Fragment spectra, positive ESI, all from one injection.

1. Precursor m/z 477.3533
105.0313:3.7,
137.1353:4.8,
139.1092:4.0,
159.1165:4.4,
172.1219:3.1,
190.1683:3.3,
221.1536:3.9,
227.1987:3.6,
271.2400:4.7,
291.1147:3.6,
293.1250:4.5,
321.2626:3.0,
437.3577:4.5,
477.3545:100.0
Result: Best ion formula, uncertain: C29H49O5+. This scan alone may not settle the call. RT 9.8 min.

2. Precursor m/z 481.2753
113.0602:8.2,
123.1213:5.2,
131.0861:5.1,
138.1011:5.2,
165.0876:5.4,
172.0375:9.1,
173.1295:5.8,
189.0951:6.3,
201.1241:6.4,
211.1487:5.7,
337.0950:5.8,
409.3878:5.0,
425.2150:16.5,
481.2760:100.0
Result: Best ion formula, uncertain: C24H42NaO8+. Another ion of the same compound would help confirm this. RT 8.6 min.

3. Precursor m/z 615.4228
97.0969:7.4,
151.0137:8.5,
161.1328:8.4 = C12H17+,
177.1081:6.4,
189.0520:8.0 = C9H10NaO3+,
203.0462:7.6,
311.2584:7.6 = C19H35O3+,
325.1957:44.7 = C25H25+,
326.2022:7.5 = C25H26+•,
337.1098:16.9,
397.3583:7.4,
487.3444:6.5,
613.3832:6.4,
615.4211:100.0 = C35H60NaO7+ (precursor)
Result: Best ion formula, uncertain: C35H60NaO7+. This scan alone may not settle the call. Confidence 0.80. RT 8.1 min.

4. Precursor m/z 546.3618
177.0542:29.3 = C10H9O3+,
179.0698:19.1 = C10H11O3+,
195.0656:11.1 = C10H11O4+,
205.0492:13.9 = C11H9O4+,
207.0643:19.8 = C11H11O4+,
223.0585:76.2 = C11H11O5+,
224.0630:10.6,
241.0694:17.2 = C11H13O6+,
251.0545:100.0 = C12H11O6+,
252.0553:9.6,
269.0650:31.7 = C12H13O7+,
279.1197:15.5,
307.1159:12.8,
325.1259:10.4
Result: C28H52NO9+; most likely C28H48O9 as [M+NH4]+. No structure assigned. Confidence 0.86. RT 8.7 min.

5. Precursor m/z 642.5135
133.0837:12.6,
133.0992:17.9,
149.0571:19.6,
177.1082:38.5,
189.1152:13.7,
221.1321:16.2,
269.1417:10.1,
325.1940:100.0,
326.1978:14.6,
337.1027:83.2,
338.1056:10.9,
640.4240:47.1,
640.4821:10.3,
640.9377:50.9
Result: Composition C33H72NO10+; not identified further. This scan alone may not settle the call. RT 8.7 min.

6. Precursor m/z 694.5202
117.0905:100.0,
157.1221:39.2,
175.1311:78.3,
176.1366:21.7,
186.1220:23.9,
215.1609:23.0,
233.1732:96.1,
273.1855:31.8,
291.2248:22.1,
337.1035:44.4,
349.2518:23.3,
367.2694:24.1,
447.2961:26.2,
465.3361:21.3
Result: Fragments with one fitting formula: 157.1221 C9H17O2+. RT 9.0 min.

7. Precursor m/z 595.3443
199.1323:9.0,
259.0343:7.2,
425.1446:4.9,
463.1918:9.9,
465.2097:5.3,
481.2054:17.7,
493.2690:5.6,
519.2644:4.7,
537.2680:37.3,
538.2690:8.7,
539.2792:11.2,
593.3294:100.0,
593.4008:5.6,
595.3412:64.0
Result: Best ion formula, uncertain: C30H52NaO10+. RT 9.2 min.

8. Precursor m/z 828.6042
133.0862:9.2 = C6H13O3+,
181.1620:6.7,
262.2653:7.5,
309.2790:100.0 = C20H37O2+,
310.2795:16.1,
311.3026:8.3,
337.1106:12.2 = C13H21O10+,
479.2609:5.8,
515.2735:18.0,
515.3668:6.5,
617.3004:6.1,
826.0149:6.5,
826.4208:5.9,
828.6131:13.3
Result: Tentatively CCCCCCCCC=CCCCCCCCC(=O)OCCOCCOCCOCCOCCOCCOCCOCCOCCOCCOCCOCCO or a related isomer (C42H82O14, [M+NH4]+). This scan alone may not settle the call. Confidence 0.52. RT 8.7 min.
Candidates for C42H82O14 [M+NH4]+, with the chance of each: CCCCCCCCC=CCCCCCCCC(=O)OCCOCCOCCOCCOCCOCCOCCOCCOCCOCCOCCOCCO 0.52; CCCCCCCCC=CCCCCCCCC(=O)C(O)COCCOCCOCCOCCOCCOCCOCCOCCOCCOCCOCCO 0.04; something else 0.44

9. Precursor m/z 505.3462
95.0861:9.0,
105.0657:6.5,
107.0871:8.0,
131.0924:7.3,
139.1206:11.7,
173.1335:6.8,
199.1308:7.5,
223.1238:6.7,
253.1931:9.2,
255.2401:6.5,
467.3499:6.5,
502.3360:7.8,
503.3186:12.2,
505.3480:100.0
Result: Best ion formula, uncertain: C28H50NaO6+. This scan alone may not settle the call. RT 9.4 min.

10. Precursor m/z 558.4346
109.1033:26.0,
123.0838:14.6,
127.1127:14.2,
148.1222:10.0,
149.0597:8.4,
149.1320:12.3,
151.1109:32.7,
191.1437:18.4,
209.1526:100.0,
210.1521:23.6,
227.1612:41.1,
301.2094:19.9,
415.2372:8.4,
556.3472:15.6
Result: Best ion formula, uncertain: C31H60NO7+. This scan alone may not settle the call. RT 8.9 min.

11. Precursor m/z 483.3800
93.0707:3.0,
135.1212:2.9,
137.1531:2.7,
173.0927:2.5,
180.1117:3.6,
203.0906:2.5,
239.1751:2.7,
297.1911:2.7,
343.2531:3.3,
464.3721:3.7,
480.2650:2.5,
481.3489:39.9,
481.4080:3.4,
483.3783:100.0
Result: Best ion formula, uncertain: C30H52NaO3+. This scan alone may not settle the call. RT 9.0 min.

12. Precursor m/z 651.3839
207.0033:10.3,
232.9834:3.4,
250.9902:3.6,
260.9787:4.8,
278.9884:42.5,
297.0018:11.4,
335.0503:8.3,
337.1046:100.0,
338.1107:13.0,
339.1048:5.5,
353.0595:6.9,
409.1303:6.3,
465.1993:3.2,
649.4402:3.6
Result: Tentative formulas, best first: C34H55N2O10+ (82% of fragment height). RT 9.2 min.

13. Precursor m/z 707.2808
126.0937:4.9,
149.0604:6.0,
255.1590:5.3 = C14H23O4+,
337.1004:17.2,
357.2592:5.6,
365.1335:100.0 = C20H22NaO5+,
366.1418:34.5 = C20H23NaO5+•,
367.1318:4.6 = C25H19O3+,
395.2413:14.5,
510.4498:5.3,
703.4907:4.7,
704.4456:7.6,
705.4426:4.1,
705.5078:5.7
Result: Best ion formula, uncertain: C40H44NaO10+. Confidence 0.60. RT 8.7 min.

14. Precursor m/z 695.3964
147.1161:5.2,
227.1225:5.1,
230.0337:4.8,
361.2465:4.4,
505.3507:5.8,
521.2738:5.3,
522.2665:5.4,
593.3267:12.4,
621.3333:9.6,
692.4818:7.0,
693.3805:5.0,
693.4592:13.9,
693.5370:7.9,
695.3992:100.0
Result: Fragments with one fitting formula: 147.1161 C11H15+. RT 9.6 min.

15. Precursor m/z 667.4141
151.1128:4.6,
267.1198:6.4 = C12H20NaO5+,
283.2592:4.4,
325.2014:13.2 = C18H29O5+,
337.2390:5.9,
599.4304:100.0 = C37H59O6+ loss of CHNaO2,
600.4305:25.2,
621.4089:22.6 = C37H58NaO6+ loss of CH2O2,
622.3928:8.7,
664.4694:11.3,
665.4172:6.0,
665.4654:7.1,
665.4966:11.3,
665.5533:6.8
Result: Best ion formula, uncertain: C38H60NaO8+. This scan alone may not settle the call. Confidence 0.69. RT 9.8 min.

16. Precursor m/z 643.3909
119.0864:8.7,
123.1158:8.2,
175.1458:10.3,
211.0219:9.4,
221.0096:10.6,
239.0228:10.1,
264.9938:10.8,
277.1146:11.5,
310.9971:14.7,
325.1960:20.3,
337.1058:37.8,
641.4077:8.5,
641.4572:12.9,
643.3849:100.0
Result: Fragments with one fitting formula: 123.1158 C9H15+. RT 9.1 min.

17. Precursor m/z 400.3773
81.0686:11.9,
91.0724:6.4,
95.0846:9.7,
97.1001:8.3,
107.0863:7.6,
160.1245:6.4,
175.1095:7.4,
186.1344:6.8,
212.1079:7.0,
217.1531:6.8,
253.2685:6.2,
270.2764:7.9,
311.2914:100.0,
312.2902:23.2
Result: Best ion formula, uncertain: C24H50NO3+. RT 8.2 min.

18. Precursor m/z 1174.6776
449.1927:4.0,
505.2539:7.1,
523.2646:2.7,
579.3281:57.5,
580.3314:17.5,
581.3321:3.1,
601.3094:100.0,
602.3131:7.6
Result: Best ion formula, uncertain: C56H106NO20P2+. Another ion of the same compound would help confirm this. Much of the strong signal is not assigned to this ion. RT 8.6 min.

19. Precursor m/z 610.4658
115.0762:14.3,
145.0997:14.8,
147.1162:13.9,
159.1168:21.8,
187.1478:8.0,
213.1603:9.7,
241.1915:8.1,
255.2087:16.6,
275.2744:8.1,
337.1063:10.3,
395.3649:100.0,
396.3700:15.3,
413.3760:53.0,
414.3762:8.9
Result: C35H64NO7+; most likely C35H60O7 as [M+NH4]+. No structure assigned. RT 8.4 min.

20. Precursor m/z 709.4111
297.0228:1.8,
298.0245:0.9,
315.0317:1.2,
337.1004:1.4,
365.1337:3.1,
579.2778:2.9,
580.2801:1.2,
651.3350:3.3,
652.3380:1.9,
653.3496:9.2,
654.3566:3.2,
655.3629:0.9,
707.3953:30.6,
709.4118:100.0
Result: Losses from the precursor: C4H8 to 653.3496. Tentative formulas, best first: C36H62NaO12+ (88% of fragment height). RT 9.7 min.

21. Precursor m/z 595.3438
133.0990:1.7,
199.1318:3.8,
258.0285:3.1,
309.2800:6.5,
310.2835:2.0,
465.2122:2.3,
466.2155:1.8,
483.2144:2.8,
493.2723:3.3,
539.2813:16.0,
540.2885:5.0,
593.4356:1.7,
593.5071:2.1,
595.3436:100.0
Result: Losses from the precursor: C4H8 to 539.2813. RT 9.3 min.

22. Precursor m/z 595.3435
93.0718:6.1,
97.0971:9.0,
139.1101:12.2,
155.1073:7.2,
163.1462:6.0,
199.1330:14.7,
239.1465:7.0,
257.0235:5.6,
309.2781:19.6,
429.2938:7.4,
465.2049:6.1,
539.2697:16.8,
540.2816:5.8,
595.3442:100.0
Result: Not annotated. RT 9.3 min.

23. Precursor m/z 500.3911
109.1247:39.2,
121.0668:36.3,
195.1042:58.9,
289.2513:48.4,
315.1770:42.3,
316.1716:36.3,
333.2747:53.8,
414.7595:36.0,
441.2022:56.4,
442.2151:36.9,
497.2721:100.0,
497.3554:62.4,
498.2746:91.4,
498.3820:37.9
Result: Best ion formula, uncertain: C28H54NO6+. This scan alone may not settle the call. RT 8.4 min.

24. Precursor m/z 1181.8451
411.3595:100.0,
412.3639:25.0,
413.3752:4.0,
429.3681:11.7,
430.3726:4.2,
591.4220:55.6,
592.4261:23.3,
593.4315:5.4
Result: Composition C70H117O14+; not identified further. Much of the strong signal is not assigned to this ion. RT 8.3 min.

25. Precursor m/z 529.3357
151.0766:9.1,
169.0487:9.9 = C8H9O4+,
177.0544:53.5 = C10H9O3+,
179.0707:37.2 = C10H11O3+,
195.0652:15.0 = C10H11O4+,
205.0491:17.6 = C11H9O4+,
207.0625:12.7,
223.0590:100.0 = C11H11O5+,
233.0413:10.6,
241.0683:18.9,
251.0539:74.5 = C12H11O6+,
252.0591:7.9,
269.0669:22.8,
279.1227:15.9 = C15H19O5+
Result: Best ion formula, uncertain: C28H49O9+. Another ion of the same compound would help confirm this. Confidence 0.86. RT 8.7 min.

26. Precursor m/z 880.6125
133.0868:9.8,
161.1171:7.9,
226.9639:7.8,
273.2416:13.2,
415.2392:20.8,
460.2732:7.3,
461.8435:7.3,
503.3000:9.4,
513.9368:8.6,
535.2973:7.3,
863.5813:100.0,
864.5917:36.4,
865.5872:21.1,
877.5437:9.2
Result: Fragments with one fitting formula: 161.1171 C8H17O3+. RT 8.4 min.

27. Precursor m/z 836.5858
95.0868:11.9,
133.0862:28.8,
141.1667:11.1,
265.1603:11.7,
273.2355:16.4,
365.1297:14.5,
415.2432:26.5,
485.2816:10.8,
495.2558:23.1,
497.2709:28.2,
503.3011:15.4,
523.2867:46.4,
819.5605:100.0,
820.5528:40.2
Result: Losses from the precursor: NH3 to 819.5605. Fragments with one fitting formula: 133.0862 C6H13O3+. RT 8.5 min.

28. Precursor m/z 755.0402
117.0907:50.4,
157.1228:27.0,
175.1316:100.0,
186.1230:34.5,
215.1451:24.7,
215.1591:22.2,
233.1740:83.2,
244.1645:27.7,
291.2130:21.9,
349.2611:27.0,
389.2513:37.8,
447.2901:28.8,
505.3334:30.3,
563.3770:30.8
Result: Fragments with one fitting formula: 117.0907 C6H13O2+. RT 9.5 min.

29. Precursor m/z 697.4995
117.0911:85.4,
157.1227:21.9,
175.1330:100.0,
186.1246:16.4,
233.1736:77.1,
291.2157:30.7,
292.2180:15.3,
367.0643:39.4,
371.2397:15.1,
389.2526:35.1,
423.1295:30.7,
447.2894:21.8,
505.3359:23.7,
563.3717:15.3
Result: Fragments with one fitting formula: 157.1227 C9H17O2+, 117.0911 C6H13O2+. RT 9.0 min.

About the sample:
Organism: Homo sapiens
Acquired on: maXis
Study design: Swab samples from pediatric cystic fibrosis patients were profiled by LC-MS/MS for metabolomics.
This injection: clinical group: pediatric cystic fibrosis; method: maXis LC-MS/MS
Title: Pediatric CF samples
Tags: Cystic fibrosis, pediatric
Accession: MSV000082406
